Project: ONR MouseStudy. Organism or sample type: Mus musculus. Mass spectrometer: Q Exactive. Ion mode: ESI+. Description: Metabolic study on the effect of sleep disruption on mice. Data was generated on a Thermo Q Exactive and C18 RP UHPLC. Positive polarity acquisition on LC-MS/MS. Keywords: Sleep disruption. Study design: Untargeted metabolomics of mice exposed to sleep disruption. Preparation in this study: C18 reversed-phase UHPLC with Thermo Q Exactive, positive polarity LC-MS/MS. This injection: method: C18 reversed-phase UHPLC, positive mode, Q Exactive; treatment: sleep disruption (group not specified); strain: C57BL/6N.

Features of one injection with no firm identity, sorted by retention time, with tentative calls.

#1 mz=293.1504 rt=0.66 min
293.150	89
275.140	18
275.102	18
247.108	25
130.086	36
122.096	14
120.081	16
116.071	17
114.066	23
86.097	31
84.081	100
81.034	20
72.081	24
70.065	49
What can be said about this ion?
Best ion formula, uncertain: C15H21N2O4+.
Annotated peaks: 70.065: C4H8N+ | 72.081: C4H10N+ | 81.034: C5H5O+ | 84.081: C5H10N+ | 86.097: C5H12N+ | 116.071: C5H10NO2+ | 120.081: C8H10N+ | 122.096: C8H12N+ | 130.086: C6H12NO2+ | 247.108: C13H15N2O3+ | 275.140: C15H19N2O3+ | 293.150: precursor

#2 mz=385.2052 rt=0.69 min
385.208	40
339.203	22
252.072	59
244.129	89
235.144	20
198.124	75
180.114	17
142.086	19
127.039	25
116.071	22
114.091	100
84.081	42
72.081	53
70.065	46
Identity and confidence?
Fragments with one fitting formula: 116.071 C5H10NO2+, 84.081 C5H10N+, 72.081 C4H10N+, 70.065 C4H8N+. Possible markers: 84.081 (lysine or pipecolate immonium), 70.065 (proline immonium). Formula candidates: C17H29N4O6+, score 0.11. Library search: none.

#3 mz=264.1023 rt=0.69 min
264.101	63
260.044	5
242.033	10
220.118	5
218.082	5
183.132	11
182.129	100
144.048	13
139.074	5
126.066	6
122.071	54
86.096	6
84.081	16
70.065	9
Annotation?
Fragments with one fitting formula: 86.096 C5H12N+, 84.081 C5H10N+, 70.065 C4H8N+. Possible markers: 84.081 (lysine or pipecolate immonium). No confident formula. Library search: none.

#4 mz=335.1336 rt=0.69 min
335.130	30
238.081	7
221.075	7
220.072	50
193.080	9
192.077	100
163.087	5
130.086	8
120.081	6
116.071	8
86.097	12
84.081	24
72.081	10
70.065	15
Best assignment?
Fragments with one fitting formula: 120.081 C8H10N+, 116.071 C5H10NO2+, 86.097 C5H12N+, 84.081 C5H10N+, 72.081 C4H10N+, 70.065 C4H8N+. Possible markers: 84.081 (lysine or pipecolate immonium), 70.065 (proline immonium). No confident formula. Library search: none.

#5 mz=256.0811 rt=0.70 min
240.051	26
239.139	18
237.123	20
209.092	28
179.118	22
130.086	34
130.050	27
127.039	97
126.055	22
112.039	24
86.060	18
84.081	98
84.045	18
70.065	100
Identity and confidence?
Likely formula C11H13NO6 ([M+H]+, ion C11H14NO6+).
Annotated peaks: 70.065: C4H8N+ | 84.045: C4H6NO+ | 84.081: C5H10N+ | 86.060: C4H8NO+ | 112.039: C5H6NO2+ | 126.055: C6H8NO2+ | 127.039: C6H7O3+ | 130.050: C5H8NO3+ | 240.051: C10H10NO6+

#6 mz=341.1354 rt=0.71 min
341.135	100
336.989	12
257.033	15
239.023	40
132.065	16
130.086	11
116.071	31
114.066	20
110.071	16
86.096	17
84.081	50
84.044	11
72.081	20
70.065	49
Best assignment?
Fragments with one fitting formula: 132.065 C5H10NO3+, 116.071 C5H10NO2+, 86.096 C5H12N+, 84.081 C5H10N+, 84.044 C4H6NO+, 72.081 C4H10N+, 70.065 C4H8N+. Possible markers: 86.096 (leucine or isoleucine immonium), 84.081 (lysine or pipecolate immonium), 84.044 (glutamate or glutamine fragment). Formula candidates: C15H21N2O7+, score 0.16; C12H25N2O7S+, score 0.13. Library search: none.

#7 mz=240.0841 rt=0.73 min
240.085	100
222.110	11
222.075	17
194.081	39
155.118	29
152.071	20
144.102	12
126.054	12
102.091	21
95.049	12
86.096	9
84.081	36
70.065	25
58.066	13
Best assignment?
Likely formula C9H15NO5 ([M+Na]+, ion C9H15NNaO5+). Another ion of the same compound would help confirm this.
Annotated peaks: 58.066: C3H8N+ | 70.065: C4H8N+ | 84.081: C5H10N+ | 86.096: C5H12N+ | 95.049: C6H7O+ | 102.091: C5H12NO+ | 126.054: C6H8NO2+ | 144.102: C7H14NO2+ | 152.071: C8H10NO2+ | 222.075: C9H13NNaO4+ | 240.085: precursor

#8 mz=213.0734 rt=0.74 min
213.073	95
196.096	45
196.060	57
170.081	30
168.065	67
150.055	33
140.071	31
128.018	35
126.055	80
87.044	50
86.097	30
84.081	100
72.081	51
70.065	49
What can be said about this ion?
Fragments with one fitting formula: 87.044 C4H7O2+, 70.065 C4H8N+. Possible markers: 70.065 (proline immonium). No confident formula. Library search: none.
